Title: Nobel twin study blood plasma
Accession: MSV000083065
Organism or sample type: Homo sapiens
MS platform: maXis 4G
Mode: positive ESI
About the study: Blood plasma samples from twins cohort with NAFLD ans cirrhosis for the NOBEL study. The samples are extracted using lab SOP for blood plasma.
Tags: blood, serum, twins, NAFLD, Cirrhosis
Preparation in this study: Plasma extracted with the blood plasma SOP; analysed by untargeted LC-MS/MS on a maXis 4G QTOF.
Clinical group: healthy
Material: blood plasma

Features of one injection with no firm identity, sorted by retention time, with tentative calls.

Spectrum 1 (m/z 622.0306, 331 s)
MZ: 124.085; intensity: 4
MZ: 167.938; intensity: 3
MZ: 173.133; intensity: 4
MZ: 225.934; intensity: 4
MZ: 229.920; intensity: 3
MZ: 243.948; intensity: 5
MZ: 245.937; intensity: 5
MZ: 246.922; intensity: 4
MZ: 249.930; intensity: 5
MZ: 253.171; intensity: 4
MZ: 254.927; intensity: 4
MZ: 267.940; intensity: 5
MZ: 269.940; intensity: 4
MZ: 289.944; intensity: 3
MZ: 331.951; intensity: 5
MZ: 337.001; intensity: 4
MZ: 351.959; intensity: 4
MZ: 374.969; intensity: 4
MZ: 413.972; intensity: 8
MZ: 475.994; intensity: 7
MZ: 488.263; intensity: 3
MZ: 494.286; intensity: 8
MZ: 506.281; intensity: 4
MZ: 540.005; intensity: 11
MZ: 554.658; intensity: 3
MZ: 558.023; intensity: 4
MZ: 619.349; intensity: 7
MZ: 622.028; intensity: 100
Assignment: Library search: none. No formula scored well. Fragments with one fitting formula: 173.133 C13H17+.

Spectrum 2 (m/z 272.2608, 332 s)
MZ: 86.059; intensity: 8
MZ: 100.073; intensity: 7
MZ: 101.914; intensity: 12
MZ: 104.107; intensity: 5; ion: C5H14NO+
MZ: 113.988; intensity: 6
MZ: 115.044; intensity: 7
MZ: 125.133; intensity: 8; ion: C9H17+
MZ: 127.002; intensity: 9
MZ: 129.058; intensity: 7
MZ: 132.016; intensity: 9
MZ: 149.133; intensity: 17; ion: C11H17+
MZ: 179.040; intensity: 8
MZ: 196.854; intensity: 7
MZ: 199.112; intensity: 8
MZ: 209.054; intensity: 9
MZ: 224.096; intensity: 10
MZ: 225.195; intensity: 10
MZ: 228.098; intensity: 10
MZ: 230.251; intensity: 6
MZ: 231.132; intensity: 7
MZ: 237.186; intensity: 6
MZ: 245.195; intensity: 7
MZ: 253.198; intensity: 7
MZ: 254.194; intensity: 8
MZ: 254.250; intensity: 100; ion: C16H32NO+ loss of H2O
MZ: 256.258; intensity: 10
MZ: 266.135; intensity: 8
MZ: 272.260; intensity: 93; ion: C16H34NO2+ (precursor)
Assignment: Composition C16H34NO2+; not identified further. This scan alone may not settle the call. (p = 0.95)

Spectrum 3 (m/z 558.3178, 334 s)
MZ: 79.056; intensity: 3
MZ: 86.096; intensity: 6
MZ: 104.107; intensity: 53; ion: C5H14NO+
MZ: 105.112; intensity: 3
MZ: 125.000; intensity: 11
MZ: 146.105; intensity: 2
MZ: 146.984; intensity: 12; ion: C4H4O4P+
MZ: 148.987; intensity: 3
MZ: 180.963; intensity: 4
MZ: 184.074; intensity: 46
MZ: 185.075; intensity: 3
MZ: 335.258; intensity: 4
MZ: 375.249; intensity: 7
MZ: 437.213; intensity: 4
MZ: 438.215; intensity: 4
MZ: 439.709; intensity: 3
MZ: 481.233; intensity: 7
MZ: 497.233; intensity: 4
MZ: 499.244; intensity: 59; ion: C23H41NaO8P+ loss of C3H9N
MZ: 500.252; intensity: 13
MZ: 542.320; intensity: 21
MZ: 543.352; intensity: 4
MZ: 555.320; intensity: 7
MZ: 556.310; intensity: 5
MZ: 558.320; intensity: 100; ion: C26H50NNaO8P+ (precursor)
Assignment: Probably PC 18:1, C26H50NO8P, as [M+Na]+. (p = 0.79)

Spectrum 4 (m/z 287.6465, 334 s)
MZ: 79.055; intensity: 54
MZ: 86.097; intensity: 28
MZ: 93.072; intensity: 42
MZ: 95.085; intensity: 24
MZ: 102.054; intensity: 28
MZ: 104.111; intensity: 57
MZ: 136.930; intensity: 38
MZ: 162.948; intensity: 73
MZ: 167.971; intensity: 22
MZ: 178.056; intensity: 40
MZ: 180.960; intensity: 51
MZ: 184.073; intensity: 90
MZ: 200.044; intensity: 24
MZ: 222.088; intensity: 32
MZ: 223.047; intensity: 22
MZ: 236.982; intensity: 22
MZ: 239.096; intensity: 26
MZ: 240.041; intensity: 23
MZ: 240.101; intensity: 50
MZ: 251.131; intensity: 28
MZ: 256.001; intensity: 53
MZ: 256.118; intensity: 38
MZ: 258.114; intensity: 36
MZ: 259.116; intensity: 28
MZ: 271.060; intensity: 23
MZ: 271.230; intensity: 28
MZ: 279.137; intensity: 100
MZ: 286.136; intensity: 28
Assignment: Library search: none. No formula scored well. Fragments with one fitting formula: 86.097 C5H12N+, 79.055 C6H7+.

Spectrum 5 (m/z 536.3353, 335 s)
MZ: 104.108; intensity: 24; ion: C5H14NO+
MZ: 125.001; intensity: 6; ion: C2H6O4P+
MZ: 184.074; intensity: 58; ion: C5H15NO4P+
MZ: 500.313; intensity: 4; ion: C26H47NO6P+ loss of 2 H2O
MZ: 518.326; intensity: 100; ion: C26H49NO7P+ loss of H2O
MZ: 519.328; intensity: 31
MZ: 520.329; intensity: 4
MZ: 534.320; intensity: 8
MZ: 536.335; intensity: 16; ion: C26H51NO8P+ (precursor)
Assignment: C26H51NO8P+; most likely C26H50NO8P as [M+H]+. No structure assigned. Likely class: Glycerophospholipids. (p = 0.81)

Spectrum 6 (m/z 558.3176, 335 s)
MZ: 86.097; intensity: 19; ion: C5H12N+
MZ: 104.108; intensity: 100; ion: C5H14NO+
MZ: 125.002; intensity: 19
MZ: 146.984; intensity: 17; ion: C4H4O4P+
MZ: 184.075; intensity: 82
MZ: 185.077; intensity: 11
MZ: 257.229; intensity: 4; ion: C19H29+
MZ: 258.112; intensity: 4
MZ: 375.256; intensity: 8; ion: C23H35O4+
MZ: 497.227; intensity: 6
MZ: 499.243; intensity: 63; ion: C23H41NaO8P+ loss of C3H9N
MZ: 500.242; intensity: 11; ion: C22H40NNaO8P+ loss of C4H10
MZ: 501.245; intensity: 9
MZ: 518.321; intensity: 8
MZ: 524.316; intensity: 9
MZ: 525.320; intensity: 4
MZ: 542.327; intensity: 70
MZ: 543.324; intensity: 24
MZ: 555.312; intensity: 8
MZ: 555.806; intensity: 7
MZ: 556.306; intensity: 6
MZ: 558.315; intensity: 62; ion: C26H50NNaO8P+ (precursor)
Assignment: Probably PC 18:1, C26H50NO8P, as [M+Na]+. (p = 0.81)

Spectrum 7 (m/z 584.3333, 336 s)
MZ: 86.098; intensity: 9; ion: C5H12N+
MZ: 104.108; intensity: 25; ion: C5H14NO+
MZ: 183.116; intensity: 5; ion: C7H20O3P+
MZ: 184.074; intensity: 100; ion: C5H15NO4P+
MZ: 185.078; intensity: 8
MZ: 222.097; intensity: 4
MZ: 286.102; intensity: 4
MZ: 297.122; intensity: 15
MZ: 302.182; intensity: 4
MZ: 399.250; intensity: 6
MZ: 411.191; intensity: 4
MZ: 486.154; intensity: 5
MZ: 518.328; intensity: 4; ion: C26H49NO7P+ loss of C4H2O
MZ: 523.245; intensity: 19
MZ: 524.247; intensity: 10
MZ: 566.324; intensity: 84; ion: C30H49NO7P+ loss of H2O
MZ: 567.336; intensity: 13; ion: C30H50NO7P+•
MZ: 582.202; intensity: 4
MZ: 582.318; intensity: 26
MZ: 584.334; intensity: 32; ion: C30H51NO8P+ (precursor)
Assignment: C30H51NO8P+; most likely C30H50NO8P as [M+H]+. No structure assigned. Likely class: Glycerophospholipids. (p = 0.90)

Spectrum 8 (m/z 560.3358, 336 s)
MZ: 104.108; intensity: 29; ion: C5H14NO+
MZ: 125.001; intensity: 9; ion: C2H6O4P+
MZ: 184.075; intensity: 58; ion: C5H15NO4P+
MZ: 542.326; intensity: 100; ion: C28H49NO7P+ loss of H2O
MZ: 543.328; intensity: 33
MZ: 544.333; intensity: 9
MZ: 558.316; intensity: 7
MZ: 560.342; intensity: 7; ion: C28H51NO8P+ (precursor)
Assignment: Probably LPC 20:4;O, C28H50NO8P, as [M+H]+. (p = 0.81)
